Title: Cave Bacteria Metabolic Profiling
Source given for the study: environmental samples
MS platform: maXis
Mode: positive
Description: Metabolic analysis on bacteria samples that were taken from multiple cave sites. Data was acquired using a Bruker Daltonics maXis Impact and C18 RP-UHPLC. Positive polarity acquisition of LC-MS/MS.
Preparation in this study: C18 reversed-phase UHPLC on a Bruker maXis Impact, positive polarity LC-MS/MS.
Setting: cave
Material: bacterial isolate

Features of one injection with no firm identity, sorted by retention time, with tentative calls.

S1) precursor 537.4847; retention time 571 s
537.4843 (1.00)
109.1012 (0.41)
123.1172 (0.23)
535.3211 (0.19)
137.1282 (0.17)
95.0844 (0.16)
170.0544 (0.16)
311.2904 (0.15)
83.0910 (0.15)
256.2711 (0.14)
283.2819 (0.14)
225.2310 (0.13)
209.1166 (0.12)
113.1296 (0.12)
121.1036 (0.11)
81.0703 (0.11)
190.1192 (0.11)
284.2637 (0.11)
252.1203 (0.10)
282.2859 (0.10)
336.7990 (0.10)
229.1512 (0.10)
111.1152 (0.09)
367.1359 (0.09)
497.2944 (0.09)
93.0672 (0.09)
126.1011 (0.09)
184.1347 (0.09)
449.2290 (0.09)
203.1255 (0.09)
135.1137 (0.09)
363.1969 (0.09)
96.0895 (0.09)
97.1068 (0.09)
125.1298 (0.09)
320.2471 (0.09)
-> By mass alone: 111.1152 C8H15+.

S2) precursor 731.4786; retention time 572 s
195.0026 (1.00) (C3H9NaO6P+)
731.4794 (0.22) (C37H73NaO10P+ (precursor))
537.4848 (0.15)
538.4918 (0.09)
591.5279 (0.07)
108.0850 (0.06)
559.4655 (0.05)
196.0072 (0.05)
117.0884 (0.04)
-> Tentative composition C37H73NaO10P+.

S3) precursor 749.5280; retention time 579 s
577.5153 (1.00)
578.5195 (0.51)
313.2707 (0.14) (C19H37O3+)
265.2509 (0.10) (C18H33O+)
239.2374 (0.10) (C16H31O+)
109.1010 (0.08) (C8H13+)
579.5220 (0.07)
339.2872 (0.06) (C21H39O3+)
746.4960 (0.06)
95.0859 (0.06) (C7H11+)
-> Tentative composition C40H78O10P+.

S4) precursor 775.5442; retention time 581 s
195.0027 (1.00)
603.5302 (0.51)
447.2901 (0.29) (C23H44O6P+)
563.3777 (0.27)
117.0917 (0.27) (C6H13O2+)
604.5354 (0.25)
175.1309 (0.22)
505.3316 (0.21)
679.4544 (0.21) (C35H68O10P+ loss of C7H12)
389.2513 (0.20)
186.1240 (0.18)
157.1215 (0.16) (C9H17O2+)
621.4134 (0.16) (C32H62O9P+ loss of C10H18O)
233.1751 (0.16) (C12H25O4+)
772.5145 (0.15)
265.2504 (0.13) (C18H33O+)
622.4200 (0.12)
605.5346 (0.12)
737.4984 (0.10)
196.0079 (0.10)
331.2041 (0.10)
773.5182 (0.10)
313.1975 (0.09)
506.3338 (0.09)
101.0960 (0.09) (C6H13O+)
115.0748 (0.08) (C6H11O2+)
600.5014 (0.08)
677.4428 (0.08) (C35H66O10P+ loss of C7H14)
579.5242 (0.08)
177.1175 (0.08)
339.2874 (0.08) (C21H39O3+)
578.5151 (0.07)
197.1109 (0.07)
371.2336 (0.07)
206.1320 (0.07)
390.2485 (0.06)
-> Tentative composition C42H80O10P+. (p = 0.76)

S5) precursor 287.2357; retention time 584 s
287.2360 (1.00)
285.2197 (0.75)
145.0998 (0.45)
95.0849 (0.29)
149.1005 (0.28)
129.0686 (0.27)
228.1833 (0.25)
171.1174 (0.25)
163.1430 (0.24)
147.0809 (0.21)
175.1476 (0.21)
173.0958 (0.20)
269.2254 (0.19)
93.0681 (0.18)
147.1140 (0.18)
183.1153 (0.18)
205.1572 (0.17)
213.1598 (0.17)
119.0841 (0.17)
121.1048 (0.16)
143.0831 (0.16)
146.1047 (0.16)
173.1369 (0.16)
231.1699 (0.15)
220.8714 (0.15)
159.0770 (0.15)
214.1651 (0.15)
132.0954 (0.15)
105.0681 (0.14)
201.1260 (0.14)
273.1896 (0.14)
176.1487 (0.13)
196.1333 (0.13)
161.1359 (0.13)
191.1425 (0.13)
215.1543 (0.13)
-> Tentative composition C20H31O+.

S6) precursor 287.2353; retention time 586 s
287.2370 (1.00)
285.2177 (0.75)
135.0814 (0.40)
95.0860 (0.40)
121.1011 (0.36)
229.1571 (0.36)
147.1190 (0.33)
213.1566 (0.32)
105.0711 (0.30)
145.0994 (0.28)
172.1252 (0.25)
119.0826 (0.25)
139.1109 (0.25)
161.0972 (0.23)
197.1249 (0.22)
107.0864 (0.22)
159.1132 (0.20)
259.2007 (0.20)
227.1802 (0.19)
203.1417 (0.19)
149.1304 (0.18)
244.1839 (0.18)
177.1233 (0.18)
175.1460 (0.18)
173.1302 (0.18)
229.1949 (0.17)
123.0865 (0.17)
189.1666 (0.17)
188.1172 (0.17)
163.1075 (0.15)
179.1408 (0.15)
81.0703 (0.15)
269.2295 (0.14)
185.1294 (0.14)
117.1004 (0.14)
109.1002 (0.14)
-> Ion formula C20H31O+; adduct and structure open.

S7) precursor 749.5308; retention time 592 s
577.5153 (1.00)
578.5188 (0.36)
313.2721 (0.13) (C19H37O3+)
579.5195 (0.11)
265.2506 (0.09) (C18H33O+)
109.1017 (0.09) (C8H13+)
339.2845 (0.07)
239.2355 (0.06) (C16H31O+)
95.0863 (0.06) (C7H11+)
137.1299 (0.05)
163.1467 (0.05) (C12H19+)
165.1622 (0.05) (C12H21+)
-> Tentative composition C40H78O10P+.

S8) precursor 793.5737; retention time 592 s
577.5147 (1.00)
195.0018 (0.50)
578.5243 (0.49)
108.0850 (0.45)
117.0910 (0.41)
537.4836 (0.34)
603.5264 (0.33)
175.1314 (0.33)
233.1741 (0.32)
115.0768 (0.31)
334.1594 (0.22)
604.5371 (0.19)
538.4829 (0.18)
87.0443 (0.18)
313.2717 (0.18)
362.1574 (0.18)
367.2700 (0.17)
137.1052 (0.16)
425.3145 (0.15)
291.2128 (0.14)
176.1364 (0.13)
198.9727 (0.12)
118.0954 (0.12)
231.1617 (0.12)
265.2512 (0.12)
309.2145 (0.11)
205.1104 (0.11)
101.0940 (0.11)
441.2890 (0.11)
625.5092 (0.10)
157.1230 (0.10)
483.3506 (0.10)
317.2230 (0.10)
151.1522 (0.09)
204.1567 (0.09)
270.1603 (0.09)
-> By mass alone: 87.0443 C4H7O2+.

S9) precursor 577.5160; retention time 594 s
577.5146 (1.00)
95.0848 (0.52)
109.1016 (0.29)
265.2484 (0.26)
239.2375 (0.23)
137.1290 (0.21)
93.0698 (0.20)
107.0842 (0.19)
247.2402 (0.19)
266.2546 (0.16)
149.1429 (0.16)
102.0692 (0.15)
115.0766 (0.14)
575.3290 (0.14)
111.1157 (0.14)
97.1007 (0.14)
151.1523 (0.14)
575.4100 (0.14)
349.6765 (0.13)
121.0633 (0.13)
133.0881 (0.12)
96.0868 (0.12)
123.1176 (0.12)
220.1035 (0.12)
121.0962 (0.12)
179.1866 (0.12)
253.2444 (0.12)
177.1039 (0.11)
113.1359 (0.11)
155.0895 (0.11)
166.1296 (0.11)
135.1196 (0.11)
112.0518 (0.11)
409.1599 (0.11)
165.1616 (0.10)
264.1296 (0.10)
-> Tentative composition C37H69O4+.

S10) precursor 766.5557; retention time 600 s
577.5156 (1.00)
578.5183 (0.29)
195.0015 (0.27)
313.2711 (0.18) (C19H37O3+)
537.4897 (0.14) (C34H65O4+)
95.0870 (0.13) (C7H11+)
764.5148 (0.12)
764.1730 (0.12)
239.2393 (0.09) (C16H31O+)
579.5192 (0.09)
231.1534 (0.09)
575.4968 (0.09)
221.2281 (0.09) (C16H29+)
764.8513 (0.08)
705.5244 (0.08)
97.1011 (0.08) (C7H13+)
265.2503 (0.08) (C18H33O+)
165.1600 (0.07)
345.2140 (0.06)
409.7674 (0.06)
85.0997 (0.06) (C6H13+)
291.1849 (0.06)
123.1165 (0.06) (C9H15+)
155.0111 (0.06)
389.2130 (0.06)
559.4099 (0.06) (C31H60O6P+)
165.0859 (0.06)
113.1349 (0.06)
157.1017 (0.06) (C12H13+)
99.0811 (0.06) (C6H11O+)
101.0696 (0.06)
115.0382 (0.06) (C5H7O3+)
492.2496 (0.06)
509.3659 (0.06)
565.3953 (0.06)
677.4450 (0.05)
-> Tentative composition C40H81NO10P+. (p = 0.74)

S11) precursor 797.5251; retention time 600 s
195.0023 (1.00) (C3H9NaO6P+)
577.5111 (0.38)
797.5270 (0.18) (C42H79NaO10P+ (precursor))
578.5211 (0.18)
579.5226 (0.15)
603.5291 (0.15)
265.2568 (0.12)
794.5154 (0.09)
604.5314 (0.08)
394.2138 (0.07)
316.1460 (0.07)
95.0863 (0.07) (C7H11+)
362.1601 (0.07)
363.1578 (0.07)
625.5117 (0.06)
441.2454 (0.06)
313.2703 (0.05) (C19H37O3+)
198.9765 (0.05) (C5H5NaO5P+)
196.0042 (0.05)
483.1630 (0.05)
524.3436 (0.05)
537.4837 (0.05)
99.0811 (0.05) (C6H11O+)
301.1320 (0.05)
626.5101 (0.05)
323.1082 (0.05)
533.3004 (0.05)
63.0843 (0.05)
115.0788 (0.04)
581.6429 (0.04)
109.1026 (0.04) (C8H13+)
111.0818 (0.04) (C7H11O+)
352.1787 (0.04)
438.3004 (0.04)
291.1737 (0.04)
331.8743 (0.04)
-> Tentative composition C42H79NaO10P+.

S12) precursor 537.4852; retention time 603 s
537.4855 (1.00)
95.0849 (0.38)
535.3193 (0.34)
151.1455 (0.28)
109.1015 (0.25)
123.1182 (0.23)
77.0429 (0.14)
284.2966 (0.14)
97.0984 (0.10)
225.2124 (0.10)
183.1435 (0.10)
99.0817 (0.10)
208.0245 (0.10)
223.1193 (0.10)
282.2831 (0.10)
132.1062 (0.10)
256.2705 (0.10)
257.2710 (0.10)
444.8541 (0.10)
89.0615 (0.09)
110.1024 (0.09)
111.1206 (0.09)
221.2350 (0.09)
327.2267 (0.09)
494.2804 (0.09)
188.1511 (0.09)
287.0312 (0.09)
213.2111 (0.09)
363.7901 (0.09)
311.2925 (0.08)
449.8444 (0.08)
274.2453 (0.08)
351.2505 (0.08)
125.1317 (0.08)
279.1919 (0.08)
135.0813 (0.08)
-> By mass alone: 125.1317 C9H17+, 123.1182 C9H15+, 89.0615 C4H9O2+. Often a marker: 89.0615 (polyethylene glycol unit); isomers are possible.

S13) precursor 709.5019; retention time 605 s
537.4841 (1.00)
538.4876 (0.60)
97.1017 (0.15) (C7H13+)
539.4941 (0.13)
109.0998 (0.13) (C8H13+)
299.2545 (0.11)
95.0847 (0.10) (C7H11+)
165.1627 (0.08) (C12H21+)
663.4442 (0.08)
707.4832 (0.07)
495.2663 (0.07) (C23H44O9P+)
336.1405 (0.07)
551.3223 (0.07)
137.1292 (0.07)
246.1465 (0.07)
157.1242 (0.06) (C9H17O2+)
123.1162 (0.06) (C9H15+)
607.3810 (0.06)
538.5927 (0.06)
97.1203 (0.06)
291.2292 (0.06) (C19H31O2+)
381.3244 (0.05)
318.1281 (0.05)
313.2762 (0.05) (C19H37O3+)
207.2072 (0.05)
469.3045 (0.05)
664.4678 (0.05)
151.1459 (0.04)
247.1994 (0.04)
244.1280 (0.04)
59.0417 (0.04)
268.8442 (0.04)
571.8146 (0.04)
585.3837 (0.04) (C28H58O10P+ loss of C9H16)
-> Ion C37H74O10P+, likely [M+H]+ of C37H73O10P; structure open. Class: Glycerophospholipids. (p = 0.74)

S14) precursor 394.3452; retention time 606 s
394.3459 (1.00) (C28H44N+ (precursor))
322.2514 (0.27) (C23H32N+ loss of C5H12)
134.0964 (0.21) (C9H12N+)
323.2555 (0.10)
135.0993 (0.03)
251.1654 (0.02)
324.2614 (0.02)
-> [M+H]+ of C28H43N; best candidate, uncertain: DODPA, CC(C)(C)CC(C)(C)c1ccc(Nc2ccc(C(C)(C)CC(C)(C)C)cc2)cc1. (p = 0.70).
Structure candidates for C28H43N [M+H]+, most likely first: DODPA, CC(C)(C)CC(C)(C)c1ccc(Nc2ccc(C(C)(C)CC(C)(C)C)cc2)cc1, p=0.70; CCCCCC(C)(C)c1ccc(Nc2ccc(C(C)(C)CCCCC)cc2)cc1, p=0.12; CCC(C)(C)C(C)(C)c1ccc(Nc2ccc(C(C)(C)C(C)(C)CC)cc2)cc1, p=0.04; none of these, p=0.14

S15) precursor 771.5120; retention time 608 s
195.0024 (1.00) (C3H9NaO6P+)
771.5120 (0.17) (C40H77NaO10P+ (precursor))
577.5146 (0.16)
603.5291 (0.06)
578.5179 (0.06)
196.0058 (0.06)
537.4850 (0.05)
579.5195 (0.04)
599.4948 (0.04)
-> Ion C40H77NaO10P+, likely [M+Na]+ of C40H77O10P; structure open. Class: Glycerophospholipids. (p = 0.86)

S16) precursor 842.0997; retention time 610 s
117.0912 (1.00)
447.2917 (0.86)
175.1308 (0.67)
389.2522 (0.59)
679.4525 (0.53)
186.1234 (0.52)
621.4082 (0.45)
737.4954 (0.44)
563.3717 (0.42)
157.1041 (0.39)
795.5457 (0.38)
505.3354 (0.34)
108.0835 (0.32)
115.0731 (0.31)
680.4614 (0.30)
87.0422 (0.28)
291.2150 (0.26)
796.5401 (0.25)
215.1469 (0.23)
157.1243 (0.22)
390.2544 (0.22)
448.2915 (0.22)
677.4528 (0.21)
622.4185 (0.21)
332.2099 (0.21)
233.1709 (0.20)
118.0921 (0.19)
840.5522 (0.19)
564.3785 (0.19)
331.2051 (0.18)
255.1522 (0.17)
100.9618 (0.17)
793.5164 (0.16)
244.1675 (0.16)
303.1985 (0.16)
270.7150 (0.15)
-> By mass alone: 157.1243 C9H17O2+, 87.0422 C4H7O2+.
